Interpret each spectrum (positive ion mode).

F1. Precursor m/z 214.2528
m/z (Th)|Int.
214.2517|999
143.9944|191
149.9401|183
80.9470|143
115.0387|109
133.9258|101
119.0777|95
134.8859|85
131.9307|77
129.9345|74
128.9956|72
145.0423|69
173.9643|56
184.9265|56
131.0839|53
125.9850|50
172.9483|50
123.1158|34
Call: Best ion formula, uncertain: C14H32N+. Elutes at 5.8 min.

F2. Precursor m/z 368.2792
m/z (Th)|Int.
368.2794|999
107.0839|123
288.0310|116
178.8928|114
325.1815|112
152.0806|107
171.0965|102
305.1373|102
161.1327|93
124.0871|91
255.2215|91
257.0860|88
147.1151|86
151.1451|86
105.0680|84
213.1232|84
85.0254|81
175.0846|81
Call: Best ion formula, uncertain: C21H38NO4+. Elutes at 5.8 min.

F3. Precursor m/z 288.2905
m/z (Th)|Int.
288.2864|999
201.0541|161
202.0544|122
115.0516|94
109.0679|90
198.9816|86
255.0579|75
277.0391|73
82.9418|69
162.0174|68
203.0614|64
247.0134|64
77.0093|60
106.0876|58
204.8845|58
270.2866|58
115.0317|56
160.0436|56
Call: Best ion formula, uncertain: C17H38NO2+. A better scan would help confirm this. Elutes at 5.8 min.

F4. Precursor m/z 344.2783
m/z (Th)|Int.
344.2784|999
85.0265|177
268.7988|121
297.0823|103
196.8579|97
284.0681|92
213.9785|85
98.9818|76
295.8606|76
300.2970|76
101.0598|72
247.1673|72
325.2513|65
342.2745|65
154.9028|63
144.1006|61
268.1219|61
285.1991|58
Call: Best ion formula, uncertain: C19H38NO4+. Elutes at 5.9 min.

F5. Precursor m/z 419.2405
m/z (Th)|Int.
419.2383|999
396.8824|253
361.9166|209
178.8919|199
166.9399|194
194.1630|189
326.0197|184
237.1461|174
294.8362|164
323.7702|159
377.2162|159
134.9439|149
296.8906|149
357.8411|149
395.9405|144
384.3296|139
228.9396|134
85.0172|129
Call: Composition C22H36NaO6+; not identified further. Another ion of the same compound would help confirm this. Much of the strong signal is not assigned to this ion. Elutes at 5.9 min.

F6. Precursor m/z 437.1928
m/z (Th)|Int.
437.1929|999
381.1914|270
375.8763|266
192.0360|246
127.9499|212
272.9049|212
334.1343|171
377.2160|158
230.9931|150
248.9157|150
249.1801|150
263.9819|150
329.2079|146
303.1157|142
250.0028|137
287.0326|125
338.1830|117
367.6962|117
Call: Best ion formula, uncertain: C24H30NaO6+. A better scan would help confirm this. Much of the strong signal is not assigned to this ion. Elutes at 6.1 min.

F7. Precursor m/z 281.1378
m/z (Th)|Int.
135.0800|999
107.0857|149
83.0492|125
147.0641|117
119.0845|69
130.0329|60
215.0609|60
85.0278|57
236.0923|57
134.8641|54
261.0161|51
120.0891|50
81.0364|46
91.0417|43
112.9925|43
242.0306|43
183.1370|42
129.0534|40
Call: C15H21O5+; most likely C15H20O5 as [M+H]+. No structure assigned. Estimated probability 0.81. Elutes at 6.2 min.
Annotated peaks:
83.0492 C5H7O+
85.0278 C4H5O2+
107.0857 C8H11+
119.0845 C9H11+
135.0800 C9H11O+
147.0641 C6H11O4+
183.1370 C11H19O2+ loss of C4H2O3

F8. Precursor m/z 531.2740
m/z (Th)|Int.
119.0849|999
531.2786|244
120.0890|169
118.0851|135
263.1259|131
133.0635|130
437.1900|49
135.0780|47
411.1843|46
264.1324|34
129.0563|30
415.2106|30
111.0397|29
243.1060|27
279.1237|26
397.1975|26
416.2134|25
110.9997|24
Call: Low-mass fragments fit 119.0849 C9H11+, 118.0851 C5H12NO2+. No confident formula. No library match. Elutes at 6.2 min.

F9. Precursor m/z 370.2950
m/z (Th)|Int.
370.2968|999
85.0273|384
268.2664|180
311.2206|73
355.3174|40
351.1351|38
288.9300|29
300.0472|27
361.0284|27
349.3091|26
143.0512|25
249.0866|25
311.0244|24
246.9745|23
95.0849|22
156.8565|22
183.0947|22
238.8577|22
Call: Precursor loses C3H9N to 311.2206. Low-mass fragments fit 95.0849 C7H11+, 85.0273 C4H5O2+. No confident formula. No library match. Elutes at 6.3 min.

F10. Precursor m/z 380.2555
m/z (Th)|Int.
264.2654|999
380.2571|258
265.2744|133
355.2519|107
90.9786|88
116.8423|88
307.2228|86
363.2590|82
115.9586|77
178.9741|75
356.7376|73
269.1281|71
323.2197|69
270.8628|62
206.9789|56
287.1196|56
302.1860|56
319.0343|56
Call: Composition C18H39NO5P+; not identified further. Elutes at 6.3 min.

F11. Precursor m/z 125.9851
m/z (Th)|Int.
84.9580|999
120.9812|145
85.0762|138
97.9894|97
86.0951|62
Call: No confident formula. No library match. Elutes at 6.3 min.

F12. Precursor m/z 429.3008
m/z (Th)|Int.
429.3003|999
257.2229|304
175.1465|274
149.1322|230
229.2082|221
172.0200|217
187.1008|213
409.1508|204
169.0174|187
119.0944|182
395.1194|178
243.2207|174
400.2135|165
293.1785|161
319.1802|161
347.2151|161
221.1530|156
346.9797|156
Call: Best ion formula, uncertain: C27H41O4+. A better scan would help confirm this. Much of the strong signal is not assigned to this ion. Elutes at 6.4 min.

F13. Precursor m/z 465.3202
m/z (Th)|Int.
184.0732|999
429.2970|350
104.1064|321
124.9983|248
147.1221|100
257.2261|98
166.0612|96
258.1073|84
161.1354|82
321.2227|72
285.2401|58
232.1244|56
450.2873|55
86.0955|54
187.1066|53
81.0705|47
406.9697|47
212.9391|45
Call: Precursor loses 2 H2O to 429.2970. Low-mass fragments fit 104.1064 C5H14NO+, 86.0955 C5H12N+. Often a marker: 104.1064 (choline); isomers are possible. No confident formula. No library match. Elutes at 6.4 min.

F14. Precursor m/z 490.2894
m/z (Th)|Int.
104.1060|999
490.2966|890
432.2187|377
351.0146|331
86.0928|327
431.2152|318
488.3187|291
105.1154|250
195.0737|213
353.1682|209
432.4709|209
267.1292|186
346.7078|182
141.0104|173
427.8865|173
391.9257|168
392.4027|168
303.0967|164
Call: Precursor loses C3H9N to 431.2152. Low-mass fragments fit 104.1060 C5H14NO+. Often a marker: 104.1060 (choline); isomers are possible. No confident formula. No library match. Elutes at 6.4 min.

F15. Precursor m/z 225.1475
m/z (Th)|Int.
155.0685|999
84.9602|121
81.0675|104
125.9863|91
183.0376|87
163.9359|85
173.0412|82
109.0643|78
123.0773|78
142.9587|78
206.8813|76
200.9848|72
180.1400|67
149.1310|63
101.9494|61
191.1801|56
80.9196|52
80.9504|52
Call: Best ion formula, uncertain: C13H21O3+. Estimated probability 0.59. Elutes at 6.5 min.
Annotated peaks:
109.0643 C7H9O+
149.1310 C11H17+ loss of C2H4O3
155.0685 C8H11O3+ loss of C5H10
Candidates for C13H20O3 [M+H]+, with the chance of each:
Isoamyl 4-(2-furan)butyrate, CC(C)CCOC(=O)CCCc1ccco1: 13%
other: 87%

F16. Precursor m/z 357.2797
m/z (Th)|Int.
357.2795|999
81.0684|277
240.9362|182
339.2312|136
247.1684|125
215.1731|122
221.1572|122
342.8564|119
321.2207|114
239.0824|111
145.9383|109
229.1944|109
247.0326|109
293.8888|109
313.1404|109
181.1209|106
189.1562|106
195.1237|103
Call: Composition C24H37O2+; not identified further. A better scan would help confirm this. Much of the strong signal is not assigned to this ion. Elutes at 6.5 min.

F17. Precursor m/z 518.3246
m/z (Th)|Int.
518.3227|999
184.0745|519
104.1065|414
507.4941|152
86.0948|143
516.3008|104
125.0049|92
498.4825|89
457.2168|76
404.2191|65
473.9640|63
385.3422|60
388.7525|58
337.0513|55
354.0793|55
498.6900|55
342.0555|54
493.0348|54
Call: A weak lead: LPC 18:3, C26H48NO7P, [M+H]+. Elutes at 6.6 min.

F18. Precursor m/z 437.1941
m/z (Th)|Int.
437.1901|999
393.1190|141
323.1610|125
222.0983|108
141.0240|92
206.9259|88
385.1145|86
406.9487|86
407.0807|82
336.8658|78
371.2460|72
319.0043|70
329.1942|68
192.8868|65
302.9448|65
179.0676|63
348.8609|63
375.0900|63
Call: Best ion formula, uncertain: C24H30NaO6+. A better scan would help confirm this. Elutes at 6.7 min.

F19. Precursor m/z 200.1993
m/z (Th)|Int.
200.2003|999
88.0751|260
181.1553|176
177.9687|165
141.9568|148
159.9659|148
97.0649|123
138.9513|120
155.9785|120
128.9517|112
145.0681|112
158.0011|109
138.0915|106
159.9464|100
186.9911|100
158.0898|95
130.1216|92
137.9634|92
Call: Best ion formula, uncertain: C12H26NO+. A better scan would help confirm this. Much of the strong signal is not assigned to this ion. Elutes at 6.8 min.

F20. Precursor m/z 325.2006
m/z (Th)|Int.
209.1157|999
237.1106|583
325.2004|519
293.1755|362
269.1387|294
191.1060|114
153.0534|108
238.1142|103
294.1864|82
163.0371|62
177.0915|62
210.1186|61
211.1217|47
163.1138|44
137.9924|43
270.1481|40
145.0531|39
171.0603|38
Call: Best ion formula, uncertain: C18H29O5+. A better scan would help confirm this. Estimated probability 0.76. Elutes at 6.8 min.
Annotated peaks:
153.0534 C8H9O3+
191.1060 C12H15O2+
209.1157 C12H17O3+
237.1106 C13H17O4+ loss of C5H12O
269.1387 C14H21O5+ loss of C4H8
325.2004 C18H29O5+ (precursor)

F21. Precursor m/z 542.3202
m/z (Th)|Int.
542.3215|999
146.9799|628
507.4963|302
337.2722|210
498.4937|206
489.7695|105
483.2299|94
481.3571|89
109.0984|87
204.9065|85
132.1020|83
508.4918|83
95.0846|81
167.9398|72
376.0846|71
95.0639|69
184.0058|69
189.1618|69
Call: Composition C26H50NNaO7P+; not identified further. A better scan would help confirm this. Elutes at 6.9 min.

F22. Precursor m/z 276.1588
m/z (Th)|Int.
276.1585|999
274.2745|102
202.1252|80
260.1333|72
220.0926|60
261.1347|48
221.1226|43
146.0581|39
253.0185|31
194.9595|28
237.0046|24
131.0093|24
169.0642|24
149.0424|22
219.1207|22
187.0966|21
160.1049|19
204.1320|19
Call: Best ion formula, uncertain: C16H22NO3+. Elutes at 6.9 min.

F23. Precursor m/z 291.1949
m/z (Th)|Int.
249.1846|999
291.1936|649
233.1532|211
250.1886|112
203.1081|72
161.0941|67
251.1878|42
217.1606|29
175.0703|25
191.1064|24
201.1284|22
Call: Composition C18H27O3+; not identified further. A better scan would help confirm this. Estimated probability 0.97. Elutes at 6.9 min.
Annotated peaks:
233.1532 C15H21O2+ loss of C3H6O
249.1846 C16H25O2+ loss of C2H2O
291.1936 C18H27O3+ (precursor)
Candidates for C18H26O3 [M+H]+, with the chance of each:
Octinoxate, CCCCC(CC)COC(=O)C=Cc1ccc(OC)cc1: 10%
other: 90%

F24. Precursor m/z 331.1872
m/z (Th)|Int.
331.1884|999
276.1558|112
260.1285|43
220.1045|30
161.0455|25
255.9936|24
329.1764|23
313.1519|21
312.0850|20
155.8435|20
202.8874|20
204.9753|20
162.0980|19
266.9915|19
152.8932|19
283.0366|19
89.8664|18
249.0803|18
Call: Best ion formula, uncertain: C18H28NaO4+. A better scan would help confirm this. Elutes at 6.9 min.

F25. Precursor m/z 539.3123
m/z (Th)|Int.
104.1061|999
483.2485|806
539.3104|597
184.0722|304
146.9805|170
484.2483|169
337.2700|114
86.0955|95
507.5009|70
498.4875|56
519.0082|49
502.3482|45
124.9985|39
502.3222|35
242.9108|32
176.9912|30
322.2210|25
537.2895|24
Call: Precursor loses C4H8 to 483.2485. Low-mass fragments fit 104.1061 C5H14NO+, 86.0955 C5H12N+. Often a marker: 104.1061 (choline); isomers are possible. No confident formula. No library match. Elutes at 7.0 min.

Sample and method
Acquired on: maXis 4G
Run type: blank
Data set: Nobel twin study blood plasma
